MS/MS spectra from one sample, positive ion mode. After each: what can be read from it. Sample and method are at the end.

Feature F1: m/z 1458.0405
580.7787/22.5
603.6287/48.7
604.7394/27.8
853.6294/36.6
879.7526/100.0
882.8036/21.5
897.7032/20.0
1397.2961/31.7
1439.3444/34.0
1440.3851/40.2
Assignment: Tentative composition C81H151O17P2+. This ion alone may not settle the call. Much of the strong signal is not assigned to this ion. Retention time: 67.7 min.

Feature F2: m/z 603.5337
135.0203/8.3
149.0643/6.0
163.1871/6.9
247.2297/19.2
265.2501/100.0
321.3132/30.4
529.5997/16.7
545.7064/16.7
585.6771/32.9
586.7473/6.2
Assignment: Ion formula C39H71O4+; adduct and structure open. A better scan would help confirm this. Retention time: 67.9 min.

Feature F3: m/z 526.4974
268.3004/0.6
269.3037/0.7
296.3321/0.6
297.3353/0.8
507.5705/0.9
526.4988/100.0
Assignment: Likely inorganic or metal-containing ion. A better scan would help confirm this. Confidence 0.60. Retention time: 67.9 min.

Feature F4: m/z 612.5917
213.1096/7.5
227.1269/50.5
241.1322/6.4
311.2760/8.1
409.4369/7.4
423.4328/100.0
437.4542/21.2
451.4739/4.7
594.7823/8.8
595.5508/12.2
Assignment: Tentative composition C38H78NO4+. Much of the strong signal is not assigned to this ion. Retention time: 68.0 min.

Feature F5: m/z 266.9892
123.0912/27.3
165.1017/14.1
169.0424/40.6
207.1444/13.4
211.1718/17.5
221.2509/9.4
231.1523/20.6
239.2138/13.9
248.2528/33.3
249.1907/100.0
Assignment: Likely inorganic or metal-containing ion. A better scan would help confirm this. Confidence 0.78. Retention time: 68.0 min.

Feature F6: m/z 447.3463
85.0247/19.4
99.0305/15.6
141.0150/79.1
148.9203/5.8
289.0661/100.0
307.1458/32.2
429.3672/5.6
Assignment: Tentative composition C28H47O4+. A better scan would help confirm this. Much of the strong signal is not assigned to this ion. Retention time: 68.1 min.

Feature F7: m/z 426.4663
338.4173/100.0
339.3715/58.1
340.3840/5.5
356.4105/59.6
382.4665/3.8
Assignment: Ion formula C28H60NO+; adduct and structure open. A better scan would help confirm this. Much of the strong signal is not assigned to this ion. Retention time: 68.2 min.

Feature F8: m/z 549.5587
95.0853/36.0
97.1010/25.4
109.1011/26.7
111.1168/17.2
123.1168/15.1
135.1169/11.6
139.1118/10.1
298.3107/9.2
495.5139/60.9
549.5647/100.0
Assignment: Formula candidates: C37H73O2+ (score 0.67, explains 96%). Assuming C37H73O2+: assigned ions: 495.5139 C33H67O2+, 139.1118 C9H15O+, 135.1169 C10H15+, 123.1168 C9H15+, 111.1168 C8H15+, 109.1011 C8H13+, 97.1010 C7H13+, 95.0853 C7H11+. Retention time: 68.2 min.

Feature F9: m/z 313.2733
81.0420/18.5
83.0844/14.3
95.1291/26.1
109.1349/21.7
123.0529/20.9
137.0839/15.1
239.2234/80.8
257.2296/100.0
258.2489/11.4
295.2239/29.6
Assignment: Tentative composition C19H37O3+. A better scan would help confirm this. Retention time: 68.3 min.

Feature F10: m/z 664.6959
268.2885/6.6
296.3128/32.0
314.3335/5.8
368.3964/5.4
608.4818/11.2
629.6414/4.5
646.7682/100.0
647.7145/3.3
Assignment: Ion formula C44H90NO2+; adduct and structure open. A better scan would help confirm this. Much of the strong signal is not assigned to this ion. Retention time: 68.3 min.

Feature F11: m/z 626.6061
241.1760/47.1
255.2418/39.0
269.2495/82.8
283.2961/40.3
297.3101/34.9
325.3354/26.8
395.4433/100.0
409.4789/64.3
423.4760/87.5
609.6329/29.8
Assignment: Tentative composition C39H80NO4+. A better scan would help confirm this. Retention time: 68.4 min.

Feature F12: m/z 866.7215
311.1783/10.5 C24H23+
521.4781/100.0
551.5667/6.6
593.4883/15.3
595.5891/11.8
621.5157/10.9
623.5392/5.5 C42H71O3+
807.6592/40.2
808.5932/7.9
849.7668/39.1
Assignment: Tentative composition C55H96NO6+. Likely class: Glycerolipids. Confidence 0.79. Retention time: 68.5 min.

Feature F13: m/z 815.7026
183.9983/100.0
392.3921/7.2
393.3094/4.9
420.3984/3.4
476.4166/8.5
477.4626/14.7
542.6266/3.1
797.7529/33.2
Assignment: Tentative composition C47H96N2O6P+. A better scan would help confirm this. Much of the strong signal is not assigned to this ion. Retention time: 68.5 min.

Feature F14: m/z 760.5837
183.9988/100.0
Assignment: Ion formula C42H83NO8P+; adduct and structure open. A better scan would help confirm this. Retention time: 68.6 min.

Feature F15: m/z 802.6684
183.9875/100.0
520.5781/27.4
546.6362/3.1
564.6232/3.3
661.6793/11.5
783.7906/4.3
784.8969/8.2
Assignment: Tentative composition C46H93NO7P+. A better scan would help confirm this. Retention time: 68.6 min.

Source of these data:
Organism: Homo sapiens
MS platform: LTQ Orbitrap Velos
Preparation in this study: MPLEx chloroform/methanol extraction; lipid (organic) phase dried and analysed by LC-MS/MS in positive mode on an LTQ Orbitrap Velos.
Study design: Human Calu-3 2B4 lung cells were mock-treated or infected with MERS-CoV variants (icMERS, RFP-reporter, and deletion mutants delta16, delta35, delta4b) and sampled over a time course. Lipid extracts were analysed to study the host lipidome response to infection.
Run details: treatment: icMERS-CoV infection; method: lipidomics, positive mode; time: 12 hours; material: Calu-3 2B4 cells
Project: Human Calu-3 cell lipidome response to an icMERS coronavirus
Accession: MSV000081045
